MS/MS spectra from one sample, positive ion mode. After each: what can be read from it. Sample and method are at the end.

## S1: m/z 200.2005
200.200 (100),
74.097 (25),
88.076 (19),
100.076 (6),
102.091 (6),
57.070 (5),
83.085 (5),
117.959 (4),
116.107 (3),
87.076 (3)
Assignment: Likely formula C12H25NO ([M+H]+, ion C12H26NO+). Confidence 0.96. Retention time: 6.0 min.
Chance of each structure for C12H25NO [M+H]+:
N,N-diethyloctanamide, CCCCCCCC(=O)N(CC)CC (0.23)
Dodecanamide, CCCCCCCCCCCC(N)=O (0.04)
something else (0.73)
Annotated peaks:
m/z 200.200 C12H26NO+ precursor
m/z 116.107 C6H14NO+
m/z 102.091 C5H12NO+
m/z 100.076 C5H10NO+
m/z 88.076 C4H10NO+
m/z 83.085 C6H11+
m/z 74.097 C4H12N+
m/z 57.070 C4H9+

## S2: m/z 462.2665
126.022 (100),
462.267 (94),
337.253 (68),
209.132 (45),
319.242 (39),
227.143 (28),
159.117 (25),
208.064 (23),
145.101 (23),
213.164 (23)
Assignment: Ion formula probably C26H40NO4S+. Confidence 0.64. Retention time: 6.1 min.
Annotated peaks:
m/z 462.267 C26H40NO4S+ precursor
m/z 337.253 C24H33O+
m/z 319.242 C24H31+
m/z 227.143 C16H19O+
m/z 213.164 C16H21+
m/z 209.132 C16H17+
m/z 208.064 C7H14NO4S+
m/z 159.117 C12H15+
m/z 145.101 C11H13+
m/z 126.022 C2H8NO3S+

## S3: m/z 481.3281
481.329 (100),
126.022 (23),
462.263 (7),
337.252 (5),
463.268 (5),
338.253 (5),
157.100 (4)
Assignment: Ion formula probably C29H46NaO4+. Another ion of the same compound would help confirm this. Retention time: 6.1 min.

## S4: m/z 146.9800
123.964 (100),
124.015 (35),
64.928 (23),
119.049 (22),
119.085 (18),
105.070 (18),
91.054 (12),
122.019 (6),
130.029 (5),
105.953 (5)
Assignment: Likely inorganic or metal-containing ion. This scan alone may not settle the call. Confidence 0.78. Retention time: 6.0 min.

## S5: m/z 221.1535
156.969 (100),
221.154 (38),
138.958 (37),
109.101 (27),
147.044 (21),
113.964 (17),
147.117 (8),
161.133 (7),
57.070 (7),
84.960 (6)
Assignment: The ion is C14H21O2+. This scan alone may not settle the call. Some main peaks are unassigned, so the spectrum may be mixed. Retention time: 6.0 min.

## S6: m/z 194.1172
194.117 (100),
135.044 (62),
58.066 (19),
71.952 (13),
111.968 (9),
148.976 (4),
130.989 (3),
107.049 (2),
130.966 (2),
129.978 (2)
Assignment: Likely formula C11H16NO2 ([M]+, ion C11H16NO2+). Confidence 0.80. Retention time: 5.9 min.
Chance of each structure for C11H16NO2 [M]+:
(4-carboxyphenyl)methyl-trimethylazanium, C[N+](C)(C)Cc1ccc(C(=O)O)cc1 (0.48)
(3-carboxyphenyl)methyl-trimethylazanium, C[N+](C)(C)Cc1cccc(C(=O)O)c1 (0.03)
something else (0.49)
Annotated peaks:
m/z 194.117 C11H16NO2+ precursor
m/z 135.044 C8H7O2+
m/z 58.066 C3H8N+

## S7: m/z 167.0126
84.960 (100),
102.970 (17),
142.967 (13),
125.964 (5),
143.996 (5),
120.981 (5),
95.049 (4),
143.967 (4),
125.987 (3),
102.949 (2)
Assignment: Likely inorganic or metal-containing ion. Confidence 0.80. Retention time: 6.0 min.

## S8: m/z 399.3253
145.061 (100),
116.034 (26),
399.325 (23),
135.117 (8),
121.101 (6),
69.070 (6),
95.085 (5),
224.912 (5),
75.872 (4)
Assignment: The ion is C27H43O2+. This scan alone may not settle the call. Some main peaks are unassigned, so the spectrum may be mixed. Retention time: 6.0 min.

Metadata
Source: Mus musculus
Instrument: Q Exactive
Latitude and longitude as deposited: 42.06 N, 87.67 W
Sleep: ad libitum
Strain: C57BL/6N
Extract: methanol-water (1:1)
Method: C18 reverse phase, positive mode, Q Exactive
Time: necropsy
Material: stool
Treatment: MV
Study: ONR Primary - Stool
